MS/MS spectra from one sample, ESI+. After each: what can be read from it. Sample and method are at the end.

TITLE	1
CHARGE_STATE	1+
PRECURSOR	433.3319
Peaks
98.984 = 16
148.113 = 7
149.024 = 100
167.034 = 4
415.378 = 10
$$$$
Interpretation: Ion C27H45O4+, likely [M+H]+ of C27H44O4; structure open. Class: Benzene and substituted derivatives. (p = 0.73). RT 836 s.
Peaks:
- m/z 149.024 C8H5O3+
- m/z 167.034 C8H7O4+
Chance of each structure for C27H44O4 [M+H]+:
- 2-O-decyl 1-O-nonyl benzene-1,2-dicarboxylate, CCCCCCCCCCOC(=O)c1ccccc1C(=O)OCCCCCCCCC 0.10
- other 0.90

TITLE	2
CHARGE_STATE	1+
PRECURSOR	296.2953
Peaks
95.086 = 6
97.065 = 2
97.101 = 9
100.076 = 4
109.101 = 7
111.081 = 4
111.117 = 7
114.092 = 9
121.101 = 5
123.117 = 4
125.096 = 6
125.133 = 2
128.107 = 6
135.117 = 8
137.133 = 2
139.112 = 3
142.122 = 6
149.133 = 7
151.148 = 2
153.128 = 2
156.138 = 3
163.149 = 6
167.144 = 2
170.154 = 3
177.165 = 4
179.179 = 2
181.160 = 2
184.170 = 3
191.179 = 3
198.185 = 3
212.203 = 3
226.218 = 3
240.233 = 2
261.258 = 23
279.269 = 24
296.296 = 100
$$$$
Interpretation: Ion C19H38NO+, likely [M+H]+ of C19H37NO; structure open. Class: Fatty Acyls. (p = 0.88). RT 834 s.
Peaks:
- m/z 95.086 C7H11+
- m/z 97.065 C6H9O+
- m/z 97.101 C7H13+
- m/z 100.076 C5H10NO+
- m/z 109.101 C8H13+
- m/z 111.081 C7H11O+
- m/z 111.117 C8H15+
- m/z 114.092 C6H12NO+
- m/z 121.101 C9H13+
- m/z 123.117 C9H15+
- m/z 125.096 C8H13O+
- m/z 125.133 C9H17+
- m/z 128.107 C7H14NO+
- m/z 135.117 C10H15+
- m/z 137.133 C10H17+
- m/z 139.112 C9H15O+
- m/z 142.122 C8H16NO+
- m/z 149.133 C11H17+
- m/z 151.148 C11H19+
- m/z 153.128 C10H17O+
- m/z 156.138 C9H18NO+
- m/z 167.144 C11H19O+
- m/z 170.154 C10H20NO+
- m/z 179.179 C13H23+
- m/z 181.160 C12H21O+
- m/z 184.170 C11H22NO+
- m/z 198.185 C12H24NO+ loss of C7H14
- m/z 226.218 C14H28NO+ loss of C5H10
- m/z 240.233 C15H30NO+ loss of C4H8
- m/z 261.258 C19H33+ loss of H2O + NH3
- m/z 279.269 C19H35O+ loss of NH3
- m/z 296.296 C19H38NO+ (precursor)

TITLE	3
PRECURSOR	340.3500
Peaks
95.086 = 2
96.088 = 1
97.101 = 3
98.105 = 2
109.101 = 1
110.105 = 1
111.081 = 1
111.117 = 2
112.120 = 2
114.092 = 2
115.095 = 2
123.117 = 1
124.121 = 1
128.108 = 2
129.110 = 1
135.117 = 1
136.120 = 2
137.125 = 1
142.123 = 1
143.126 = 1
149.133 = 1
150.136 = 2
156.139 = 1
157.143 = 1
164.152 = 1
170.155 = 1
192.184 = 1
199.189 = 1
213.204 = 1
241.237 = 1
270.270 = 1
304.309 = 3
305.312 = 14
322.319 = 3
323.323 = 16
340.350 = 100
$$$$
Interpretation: Precursor loses NH3 to 323.323, H2O + NH3 to 305.312. Low-mass fragments fit 135.117 C10H15+, 128.108 C7H14NO+, 123.117 C9H15+, 114.092 C6H12NO+, 111.117 C8H15+, 111.081 C7H11O+, 109.101 C8H13+, 97.101 C7H13+, 95.086 C7H11+. RT 820 s.

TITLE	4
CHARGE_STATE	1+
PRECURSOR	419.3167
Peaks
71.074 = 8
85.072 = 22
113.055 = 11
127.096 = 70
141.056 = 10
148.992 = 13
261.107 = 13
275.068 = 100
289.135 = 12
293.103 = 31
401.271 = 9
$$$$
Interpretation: Ion formula C26H43O4+; adduct and structure open. This scan alone may not settle the call. Some main peaks are unassigned, so the spectrum may be mixed. RT 809 s.

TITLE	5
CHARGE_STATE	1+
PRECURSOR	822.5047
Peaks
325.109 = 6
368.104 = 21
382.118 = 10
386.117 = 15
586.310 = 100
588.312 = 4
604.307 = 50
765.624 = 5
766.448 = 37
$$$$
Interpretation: Ion formula probably C48H69N3NaO7+. This scan alone may not settle the call. RT 812 s.

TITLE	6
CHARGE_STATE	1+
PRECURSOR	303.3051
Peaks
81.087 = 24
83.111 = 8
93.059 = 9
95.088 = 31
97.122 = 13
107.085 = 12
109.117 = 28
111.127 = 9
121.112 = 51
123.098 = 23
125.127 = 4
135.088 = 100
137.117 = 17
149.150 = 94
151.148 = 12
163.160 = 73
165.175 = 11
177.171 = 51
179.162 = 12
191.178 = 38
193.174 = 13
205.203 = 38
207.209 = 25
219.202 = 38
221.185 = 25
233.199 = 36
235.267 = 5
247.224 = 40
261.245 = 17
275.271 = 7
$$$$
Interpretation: Ion formula C22H39+; adduct and structure open. This scan alone may not settle the call. Some main peaks are unassigned, so the spectrum may be mixed. RT 822 s.

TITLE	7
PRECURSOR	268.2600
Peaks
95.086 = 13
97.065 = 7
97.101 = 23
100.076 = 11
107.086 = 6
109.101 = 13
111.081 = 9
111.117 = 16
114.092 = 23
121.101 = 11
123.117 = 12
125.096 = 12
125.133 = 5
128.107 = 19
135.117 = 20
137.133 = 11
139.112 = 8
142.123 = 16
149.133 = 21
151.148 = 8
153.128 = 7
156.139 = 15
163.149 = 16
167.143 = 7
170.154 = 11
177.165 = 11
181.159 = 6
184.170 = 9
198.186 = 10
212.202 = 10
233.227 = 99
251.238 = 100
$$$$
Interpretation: Unknown. RT 827 s.

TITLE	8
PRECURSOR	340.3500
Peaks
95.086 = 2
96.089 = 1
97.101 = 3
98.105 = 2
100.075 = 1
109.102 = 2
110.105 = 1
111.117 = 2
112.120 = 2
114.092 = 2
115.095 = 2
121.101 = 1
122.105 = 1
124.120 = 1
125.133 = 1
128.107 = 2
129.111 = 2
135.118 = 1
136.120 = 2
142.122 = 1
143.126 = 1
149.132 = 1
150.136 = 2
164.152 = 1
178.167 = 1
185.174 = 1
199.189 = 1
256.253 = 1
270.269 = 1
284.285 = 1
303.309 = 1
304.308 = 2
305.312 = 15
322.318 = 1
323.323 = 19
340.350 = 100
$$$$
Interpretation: Precursor loses H2O + NH3 to 305.312. Low-mass fragments fit 135.118 C10H15+, 128.107 C7H14NO+, 125.133 C9H17+, 114.092 C6H12NO+, 111.117 C8H15+, 109.102 C8H13+, 97.101 C7H13+, 95.086 C7H11+. RT 830 s.

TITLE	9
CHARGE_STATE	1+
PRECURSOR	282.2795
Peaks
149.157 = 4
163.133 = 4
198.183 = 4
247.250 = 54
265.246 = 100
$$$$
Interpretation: Ion formula probably C18H36NO+. Some main peaks are unassigned, so the spectrum may be mixed. RT 826 s.

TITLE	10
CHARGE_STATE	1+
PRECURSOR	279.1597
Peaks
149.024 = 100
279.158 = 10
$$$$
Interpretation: Ion C16H23O4+, likely [M+H]+ of C16H22O4; structure open. Class: Benzene and substituted derivatives. (p = 0.77). RT 842 s.
Peaks:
- m/z 149.024 C8H5O3+
- m/z 279.158 C16H23O4+ (precursor)
Chance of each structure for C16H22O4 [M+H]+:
- Dibutyl phthalate, CCCCOC(=O)c1ccccc1C(=O)OCCCC 0.27
- Diisobutyl phthalate, CC(C)COC(=O)c1ccccc1C(=O)OCC(C)C 0.07
- Octyl hydrogen phthalate, CCCCCCCCOC(=O)c1ccccc1C(=O)O 0.06
- other 0.60

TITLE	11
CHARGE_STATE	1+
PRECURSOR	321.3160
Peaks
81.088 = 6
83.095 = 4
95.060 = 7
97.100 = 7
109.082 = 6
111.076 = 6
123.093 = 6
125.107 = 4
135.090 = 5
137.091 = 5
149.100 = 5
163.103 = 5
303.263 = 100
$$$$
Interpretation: Ion formula C22H41O+; adduct and structure open. This scan alone may not settle the call. Some main peaks are unassigned, so the spectrum may be mixed. RT 843 s.

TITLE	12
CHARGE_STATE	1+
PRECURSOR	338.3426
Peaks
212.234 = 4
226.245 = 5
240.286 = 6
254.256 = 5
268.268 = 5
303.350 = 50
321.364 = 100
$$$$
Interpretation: Ion formula C22H44NO+; adduct and structure open. This scan alone may not settle the call. Some main peaks are unassigned, so the spectrum may be mixed. RT 842 s.

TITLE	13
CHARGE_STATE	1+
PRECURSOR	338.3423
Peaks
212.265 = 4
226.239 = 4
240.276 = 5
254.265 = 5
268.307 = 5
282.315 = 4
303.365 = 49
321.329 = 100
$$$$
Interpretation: Ion formula probably C22H44NO+. This scan alone may not settle the call. Some main peaks are unassigned, so the spectrum may be mixed. RT 819 s.

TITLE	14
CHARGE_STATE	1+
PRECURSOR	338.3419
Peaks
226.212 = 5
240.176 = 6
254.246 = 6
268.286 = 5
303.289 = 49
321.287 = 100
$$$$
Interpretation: Ion formula C22H44NO+; adduct and structure open. This scan alone may not settle the call. Some main peaks are unassigned, so the spectrum may be mixed. RT 828 s.

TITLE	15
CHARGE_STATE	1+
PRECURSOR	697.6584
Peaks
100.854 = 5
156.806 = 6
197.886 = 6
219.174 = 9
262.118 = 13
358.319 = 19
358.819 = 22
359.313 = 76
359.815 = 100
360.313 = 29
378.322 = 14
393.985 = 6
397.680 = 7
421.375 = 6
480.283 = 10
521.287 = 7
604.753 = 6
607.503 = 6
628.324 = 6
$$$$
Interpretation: Ion formula C44H86N2NaO2+; adduct and structure open. Another ion of the same compound would help confirm this. RT 825 s.

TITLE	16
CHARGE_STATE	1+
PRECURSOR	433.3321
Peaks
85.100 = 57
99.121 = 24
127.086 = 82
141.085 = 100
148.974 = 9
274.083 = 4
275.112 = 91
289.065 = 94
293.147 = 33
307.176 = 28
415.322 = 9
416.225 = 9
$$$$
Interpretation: Ion formula probably C27H45O4+. This scan alone may not settle the call. Some main peaks are unassigned, so the spectrum may be mixed. RT 847 s.

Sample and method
Acquired on: LTQ Velos ETD
Run type: pooled QC
Method: LC-MS/MS lipidomics, positive mode
Project: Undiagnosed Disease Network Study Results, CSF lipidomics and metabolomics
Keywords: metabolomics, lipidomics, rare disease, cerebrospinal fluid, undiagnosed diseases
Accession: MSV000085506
